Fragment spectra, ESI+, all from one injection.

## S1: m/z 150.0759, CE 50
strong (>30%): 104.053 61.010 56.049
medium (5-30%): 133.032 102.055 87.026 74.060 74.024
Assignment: C5H12NO4+; most likely C5H11NO4 as [M+H]+. No structure assigned. Some main peaks are unassigned, so the spectrum may be mixed. The spectrum may be mixed. Retention time: 16.6 min.

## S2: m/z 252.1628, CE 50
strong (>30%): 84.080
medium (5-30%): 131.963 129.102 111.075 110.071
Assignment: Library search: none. No formula scored well. Retention time: 16.7 min.

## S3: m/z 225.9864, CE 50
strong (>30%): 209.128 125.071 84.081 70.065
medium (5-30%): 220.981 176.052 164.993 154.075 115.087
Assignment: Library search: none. No formula scored well. The spectrum may be mixed. Retention time: 16.8 min.

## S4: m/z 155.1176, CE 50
strong (>30%): 155.118 [C8H15N2O+ precursor] 110.072 87.886 86.096 [C5H12N+ loss of C3H3NO] 84.081 [C5H10N+ loss of C3H5NO] 42.044
Assignment: C8H15N2O+; most likely C8H14N2O as [M+H]+. No structure assigned. Confidence 0.73. Retention time: 16.9 min.

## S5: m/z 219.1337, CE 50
strong (>30%): 86.097 [C5H12N+] 74.060 [C3H8NO+] 60.044 [C2H6NO+]
Assignment: Tentatively Serylleucine, CC(C)CC(NC(=O)C(N)CO)C(=O)O or a related isomer (C9H18N2O4, [M+H]+). Confidence 0.52. Retention time: 17.0 min.
Structure candidates for C9H18N2O4 [M+H]+, most likely first: Serylleucine, CC(C)CC(NC(=O)C(N)CO)C(=O)O (0.52); isoleucylserine, CCC(C)C(N)C(=O)NC(CO)C(=O)O (0.05); Leu-Ser, CC(C)CC(N)C(=O)NC(CO)C(=O)O (0.04); none of these (0.39)

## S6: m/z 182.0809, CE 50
strong (>30%): 136.076 [C8H10NO+ tyrosine immonium] 123.044 [C7H7O2+ loss of C2H5NO] 119.050 [C8H7O+ loss of CH5NO2]
medium (5-30%): 91.054 [C7H7+ benzyl/tropylium] 56.970 54.934
Assignment: [M+H]+ of C9H11NO3, probably Tyrosine, NC(Cc1ccc(O)cc1)C(=O)O. Confidence 0.89. Retention time: 17.0 min.
Structure candidates for C9H11NO3 [M+H]+, most likely first: Tyrosine, NC(Cc1ccc(O)cc1)C(=O)O (0.89); none of these (0.11)

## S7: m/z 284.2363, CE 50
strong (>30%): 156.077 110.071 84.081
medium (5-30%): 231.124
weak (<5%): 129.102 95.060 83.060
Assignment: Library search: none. No formula scored well. Fragments with one fitting formula: 84.081 C5H10N+. Often a marker: 84.081 (lysine or pipecolate immonium); isomers are possible. The spectrum may be mixed. Retention time: 17.1 min.

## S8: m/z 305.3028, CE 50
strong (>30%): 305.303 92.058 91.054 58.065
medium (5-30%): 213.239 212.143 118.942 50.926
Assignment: The ion is C21H38N+. Likely class: Benzene and substituted derivatives. The selected precursor is its M+1 isotope peak. Confidence 0.93. Retention time: 17.1 min.

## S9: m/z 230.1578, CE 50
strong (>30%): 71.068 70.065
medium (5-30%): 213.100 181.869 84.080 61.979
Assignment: The ion is C11H21N2O3+. The selected precursor is its M+1 isotope peak. Confidence 0.93. Retention time: 17.2 min.

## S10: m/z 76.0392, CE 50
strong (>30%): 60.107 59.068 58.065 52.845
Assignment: Tentative composition C2H6NO2+. Some main peaks are unassigned, so the spectrum may be mixed. Retention time: 17.3 min.

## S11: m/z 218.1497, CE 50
strong (>30%): 130.086 [C6H12NO2+ loss of C3H8N2O] 84.081 [C5H10N+]
medium (5-30%): 199.789 123.074 74.025
Assignment: Tentative composition C9H20N3O3+. Confidence 0.79. Retention time: 17.5 min.

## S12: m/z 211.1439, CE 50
strong (>30%): 84.081 [C5H10N+] 70.065 [C4H8N+]
medium (5-30%): 211.144 [C11H19N2O2+ precursor] 139.164 111.055 [C5H7N2O+] 98.060 [C5H8NO+] 72.081 [C4H10N+] 56.050 [C3H6N+]
Assignment: C11H19N2O2+; most likely C11H18N2O2 as [M+H]+. No structure assigned. Confidence 0.88. The spectrum may be mixed. Retention time: 17.5 min.
Structure candidates for C11H18N2O2 [M+H]+, most likely first: Cyclo(proline-leucine), CC(C)CC1NC(=O)C2CCCN2C1=O (0.25); CC(C)C1C(=O)N2CCCC2C(=O)N1C (0.05); COC1=NC(C(C)C)C(=O)N2CCCC12 (in silico) (0.03); none of these (0.67)

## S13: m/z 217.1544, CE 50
strong (>30%): 72.081 [C4H10N+]
medium (5-30%): 172.428 161.308 70.065 [C4H8N+] 62.796 57.728 55.054 [C4H7+] 54.683 51.629 51.176
Assignment: C10H21N2O3+; most likely C10H20N2O3 as [M+H]+. No structure assigned. Confidence 0.97. Retention time: 17.5 min.
Structure candidates for C10H20N2O3 [M+H]+, most likely first: Valylvaline, CC(C)C(N)C(=O)NC(C(=O)O)C(C)C (0.15); none of these (0.85)

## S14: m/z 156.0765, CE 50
strong (>30%): 110.071 [C5H8N3+ loss of CH2O2]
medium (5-30%): 130.749 83.060 [C4H7N2+ loss of C2H3NO2] 48.176 41.510
Assignment: Tentatively histidine, NC(Cc1c[nH]cn1)C(=O)O (C6H9N3O2, [M+H]+). Confidence 0.55. Retention time: 17.9 min.
Structure candidates for C6H9N3O2 [M+H]+, most likely first: histidine, NC(Cc1c[nH]cn1)C(=O)O (0.55); none of these (0.45)

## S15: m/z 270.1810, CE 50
strong (>30%): 238.023 225.160 [C12H21N2O2+ loss of CH3NO] 211.144 [C11H19N2O2+ loss of C2H5NO] 192.235 179.845 165.837 122.952 112.076 [C6H10NO+] 86.096 [C5H12N+] 84.081 [C5H10N+]
Assignment: Tentative composition C13H24N3O3+. Confidence 0.58. Retention time: 18.0 min.

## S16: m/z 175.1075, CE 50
strong (>30%): 112.076 [C6H10NO+ loss of CH5NO2] 84.081 [C5H10N+ loss of C2H5NO3] 70.065 [C4H8N+]
medium (5-30%): 84.330 58.220
Assignment: The ion is C7H15N2O3+. Likely class: Carboxylic acids and derivatives. Confidence 0.99. The spectrum may be mixed. Retention time: 18.1 min.
Structure candidates for C7H14N2O3 [M+H]+, most likely first: N-epsilon-Formyl-L-lysine, NC(CCCCNC=O)C(=O)O (0.20); none of these (0.80)

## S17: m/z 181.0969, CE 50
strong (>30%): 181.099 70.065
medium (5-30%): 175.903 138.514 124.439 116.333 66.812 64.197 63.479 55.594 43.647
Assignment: The ion is C9H13N2O2+. A better scan would help confirm this. Some main peaks are unassigned, so the spectrum may be mixed. The spectrum may be mixed. Retention time: 18.3 min.

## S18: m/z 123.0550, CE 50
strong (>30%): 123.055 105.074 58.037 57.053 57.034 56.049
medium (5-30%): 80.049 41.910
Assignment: Tentative composition C6H7N2O+. A better scan would help confirm this. The spectrum may be mixed. Retention time: 18.3 min.

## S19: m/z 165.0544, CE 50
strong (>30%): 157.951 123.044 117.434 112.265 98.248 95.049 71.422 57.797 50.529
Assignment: The ion is C9H9O3+. Some main peaks are unassigned, so the spectrum may be mixed. Retention time: 18.4 min.

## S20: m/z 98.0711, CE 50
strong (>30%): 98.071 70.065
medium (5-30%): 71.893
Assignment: The ion is C4H8N3+. A better scan would help confirm this. The spectrum may be mixed. Retention time: 18.7 min.

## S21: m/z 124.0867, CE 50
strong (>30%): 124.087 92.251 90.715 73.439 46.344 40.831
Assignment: Tentative composition C6H10N3+. This ion alone may not settle the call. Some main peaks are unassigned, so the spectrum may be mixed. The spectrum may be mixed. Retention time: 18.7 min.

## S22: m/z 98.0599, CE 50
strong (>30%): 98.060 [C5H8NO+ precursor] 70.065 [C4H8N+ loss of CO]
medium (5-30%): 50.918
Assignment: C5H8NO+; most likely C5H7NO as [M+H]+. No structure assigned. A better scan would help confirm this. Confidence 0.72. Retention time: 18.7 min.

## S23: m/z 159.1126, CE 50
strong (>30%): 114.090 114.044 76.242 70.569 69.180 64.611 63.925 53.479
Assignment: The ion is C7H15N2O2+. This ion alone may not settle the call. Some main peaks are unassigned, so the spectrum may be mixed. Retention time: 18.8 min.

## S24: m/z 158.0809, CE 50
strong (>30%): 112.112 70.065 [C4H8N+ loss of C3H4O3] 56.049 [C3H6N+]
medium (5-30%): 112.076 [C6H10NO+ loss of CH2O2] 60.970 44.049 [C2H6N+]
Assignment: C7H12NO3+; most likely C7H11NO3 as [M+H]+. No structure assigned. Confidence 0.99. The spectrum may be mixed. Retention time: 19.4 min.
Structure candidates for C7H11NO3 [M+H]+, most likely first: N-acetylproline, CC(=O)N1CCCC1C(=O)O (0.14); 5-methyl-6-oxopiperidine-2-carboxylic acid, CC1CCC(C(=O)O)NC1=O (0.05); none of these (0.81)

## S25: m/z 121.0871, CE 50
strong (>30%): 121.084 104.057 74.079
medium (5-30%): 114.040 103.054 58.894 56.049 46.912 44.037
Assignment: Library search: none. No formula scored well. Fragments with one fitting formula: 56.049 C3H6N+. The spectrum may be mixed. Retention time: 19.5 min.

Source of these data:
Species: Escherichia coli
Mass spectrometer: Thermo Orbitrap Exploris 240
This injection: time: 2 h; dose: 4x MIC; material: culture supernatant; strain: clinical isolate; timepoint: 2h; treatment: 4MIC CZA - 0MIC TGC
Project: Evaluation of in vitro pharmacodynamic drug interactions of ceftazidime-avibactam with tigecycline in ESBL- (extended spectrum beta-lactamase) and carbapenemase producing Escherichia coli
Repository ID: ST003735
